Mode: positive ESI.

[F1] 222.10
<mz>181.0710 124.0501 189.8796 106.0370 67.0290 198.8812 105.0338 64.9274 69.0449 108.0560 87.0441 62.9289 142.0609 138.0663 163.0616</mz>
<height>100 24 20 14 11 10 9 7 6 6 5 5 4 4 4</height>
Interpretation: Low-mass fragments fit 124.0501 C5H6N3O+, 108.0560 C5H6N3+, 87.0441 C4H7O2+, 69.0449 C3H5N2+, 67.0290 C3H3N2+. No formula scored well. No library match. It comes off at 405 s.

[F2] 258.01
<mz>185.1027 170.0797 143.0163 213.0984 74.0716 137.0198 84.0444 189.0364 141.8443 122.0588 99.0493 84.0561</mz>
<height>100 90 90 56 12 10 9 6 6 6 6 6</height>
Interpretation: No formula scored well. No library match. It comes off at 407 s.

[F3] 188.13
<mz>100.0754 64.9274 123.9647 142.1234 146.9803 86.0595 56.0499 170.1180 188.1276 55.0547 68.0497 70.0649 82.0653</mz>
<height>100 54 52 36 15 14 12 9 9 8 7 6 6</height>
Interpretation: Low-mass fragments fit 170.1180 C9H16NO2+, 82.0653 C5H8N+, 68.0497 C4H6N+, 56.0499 C3H6N+, 55.0547 C4H7+. No formula scored well. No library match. It comes off at 415 s.

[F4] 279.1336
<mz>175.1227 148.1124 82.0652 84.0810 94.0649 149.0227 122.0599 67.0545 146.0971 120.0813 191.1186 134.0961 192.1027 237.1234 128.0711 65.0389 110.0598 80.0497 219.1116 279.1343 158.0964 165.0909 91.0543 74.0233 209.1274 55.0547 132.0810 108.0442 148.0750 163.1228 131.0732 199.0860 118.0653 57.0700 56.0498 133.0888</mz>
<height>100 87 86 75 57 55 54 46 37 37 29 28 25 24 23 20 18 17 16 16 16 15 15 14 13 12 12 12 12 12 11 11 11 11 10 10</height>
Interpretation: Low-mass fragments fit 163.1228 C10H15N2+, 158.0964 C11H12N+, 148.1124 C10H14N+, 134.0961 C9H12N+, 132.0810 C9H10N+, 128.0711 C6H10NO2+, 122.0599 C7H8NO+, 120.0813 C8H10N+, 118.0653 C8H8N+, 110.0598 C6H8NO+, 108.0442 C6H6NO+, 94.0649 C6H8N+, 91.0543 C7H7+, 84.0810 C5H10N+, 82.0652 C5H8N+, 80.0497 C5H6N+, 74.0233 C2H4NO2+, 67.0545 C5H7+, 65.0389 C5H5+, 57.0700 C4H9+, 56.0498 C3H6N+, 55.0547 C4H7+. Commonly read as 120.0813 (phenylalanine immonium), 91.0543 (benzyl or tropylium), 84.0810 (lysine or pipecolate immonium), though other structures fit. No formula scored well. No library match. It comes off at 416 s.

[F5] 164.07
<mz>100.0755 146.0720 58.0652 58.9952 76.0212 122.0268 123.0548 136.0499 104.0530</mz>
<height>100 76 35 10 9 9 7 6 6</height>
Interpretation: Low-mass fragments fit 123.0548 C6H7N2O+, 100.0755 C5H10NO+, 58.0652 C3H8N+. No formula scored well. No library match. It comes off at 422 s.

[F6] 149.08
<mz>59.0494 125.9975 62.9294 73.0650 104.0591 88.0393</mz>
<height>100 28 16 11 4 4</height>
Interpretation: Low-mass fragments fit 73.0650 C4H9O+, 59.0494 C3H7O+. No formula scored well. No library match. It comes off at 429 s.

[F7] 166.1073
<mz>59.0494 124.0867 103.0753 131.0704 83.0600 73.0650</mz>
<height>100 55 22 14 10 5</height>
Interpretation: Low-mass fragments fit 124.0867 C6H10N3+, 103.0753 C5H11O2+, 83.0600 C4H7N2+, 59.0494 C3H7O+. No formula scored well. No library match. It comes off at 430 s.

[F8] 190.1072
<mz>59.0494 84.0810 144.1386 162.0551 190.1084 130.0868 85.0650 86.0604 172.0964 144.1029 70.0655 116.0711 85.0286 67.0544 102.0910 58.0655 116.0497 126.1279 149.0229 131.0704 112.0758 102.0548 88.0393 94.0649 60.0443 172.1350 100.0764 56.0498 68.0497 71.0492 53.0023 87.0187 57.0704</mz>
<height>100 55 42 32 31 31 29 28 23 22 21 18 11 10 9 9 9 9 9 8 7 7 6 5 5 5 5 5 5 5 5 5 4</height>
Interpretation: Low-mass fragments fit 172.0964 C8H14NO3+, 131.0704 C6H11O3+, 130.0868 C6H12NO2+, 116.0711 C5H10NO2+, 112.0758 C6H10NO+, 102.0910 C5H12NO+, 102.0548 C4H8NO2+, 88.0393 C3H6NO2+, 86.0604 C4H8NO+, 85.0650 C5H9O+, 85.0286 C4H5O2+, 84.0810 C5H10N+, 70.0655 C4H8N+, 68.0497 C4H6N+, 67.0544 C5H7+, 60.0443 C2H6NO+, 59.0494 C3H7O+, 58.0655 C3H8N+, 56.0498 C3H6N+. Commonly read as 84.0810 (lysine or pipecolate immonium), 70.0655 (proline immonium), though other structures fit. No formula scored well. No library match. It comes off at 434 s.

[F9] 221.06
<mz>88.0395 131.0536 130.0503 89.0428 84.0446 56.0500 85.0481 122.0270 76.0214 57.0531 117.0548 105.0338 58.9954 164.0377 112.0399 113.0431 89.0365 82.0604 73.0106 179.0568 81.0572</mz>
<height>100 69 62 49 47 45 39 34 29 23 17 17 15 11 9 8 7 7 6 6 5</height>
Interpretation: Low-mass fragments fit 130.0503 C5H8NO3+, 117.0548 C5H9O3+, 88.0395 C3H6NO2+, 84.0446 C4H6NO+, 56.0500 C3H6N+. Commonly read as 84.0446 (glutamate or glutamine fragment), though other structures fit. No formula scored well. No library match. It comes off at 437 s.

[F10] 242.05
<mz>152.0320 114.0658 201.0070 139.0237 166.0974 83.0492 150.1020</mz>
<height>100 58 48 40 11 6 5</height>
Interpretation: Low-mass fragments fit 83.0492 C5H7O+. No formula scored well. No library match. It comes off at 440 s.

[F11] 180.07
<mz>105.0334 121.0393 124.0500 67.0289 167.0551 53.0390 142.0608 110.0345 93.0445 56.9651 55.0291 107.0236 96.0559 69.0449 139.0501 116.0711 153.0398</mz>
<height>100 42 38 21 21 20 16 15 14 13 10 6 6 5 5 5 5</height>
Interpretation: Low-mass fragments fit 116.0711 C5H10NO2+. No formula scored well. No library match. It comes off at 441 s.

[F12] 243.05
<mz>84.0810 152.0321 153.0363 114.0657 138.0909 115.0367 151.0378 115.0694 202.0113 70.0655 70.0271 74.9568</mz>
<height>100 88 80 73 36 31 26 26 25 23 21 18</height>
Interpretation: No formula scored well. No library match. It comes off at 441 s.

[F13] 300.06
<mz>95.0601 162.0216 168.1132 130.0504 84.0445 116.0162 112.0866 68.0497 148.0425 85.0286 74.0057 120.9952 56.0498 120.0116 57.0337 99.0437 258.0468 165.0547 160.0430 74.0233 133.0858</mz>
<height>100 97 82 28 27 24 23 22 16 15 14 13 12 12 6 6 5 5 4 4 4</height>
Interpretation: Low-mass fragments fit 130.0504 C5H8NO3+, 112.0866 C5H10N3+, 99.0437 C5H7O2+, 95.0601 C5H7N2+, 85.0286 C4H5O2+, 84.0445 C4H6NO+, 68.0497 C4H6N+, 57.0337 C3H5O+, 56.0498 C3H6N+. Commonly read as 84.0445 (glutamate or glutamine fragment), though other structures fit. No formula scored well. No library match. It comes off at 445 s.

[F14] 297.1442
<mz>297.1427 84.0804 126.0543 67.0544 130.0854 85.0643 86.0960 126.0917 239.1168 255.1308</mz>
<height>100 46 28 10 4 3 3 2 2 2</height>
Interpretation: Low-mass fragments fit 126.0917 C7H12NO+, 86.0960 C5H12N+, 85.0643 C5H9O+, 84.0804 C5H10N+, 67.0544 C5H7+. Commonly read as 84.0804 (lysine or pipecolate immonium), though other structures fit. No formula scored well. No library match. It comes off at 447 s.

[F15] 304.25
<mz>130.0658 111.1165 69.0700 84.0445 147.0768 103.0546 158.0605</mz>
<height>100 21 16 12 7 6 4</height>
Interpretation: Low-mass fragments fit 111.1165 C8H15+, 103.0546 C8H7+, 84.0445 C4H6NO+, 69.0700 C5H9+. No formula scored well. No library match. It comes off at 448 s.

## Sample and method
Sample origin: Homo sapiens
Mass spectrometer: Q Exactive
Study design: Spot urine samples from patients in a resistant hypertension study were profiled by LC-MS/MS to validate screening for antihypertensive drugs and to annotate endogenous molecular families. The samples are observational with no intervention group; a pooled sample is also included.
Material: urine
Method: pHILIC, Q Exactive, positive mode MS/MS
Extract: chloroform/methanol/water (1:3:1)
Clinical group: resistant hypertension patients
Smoking: NonSmoker
Dataset: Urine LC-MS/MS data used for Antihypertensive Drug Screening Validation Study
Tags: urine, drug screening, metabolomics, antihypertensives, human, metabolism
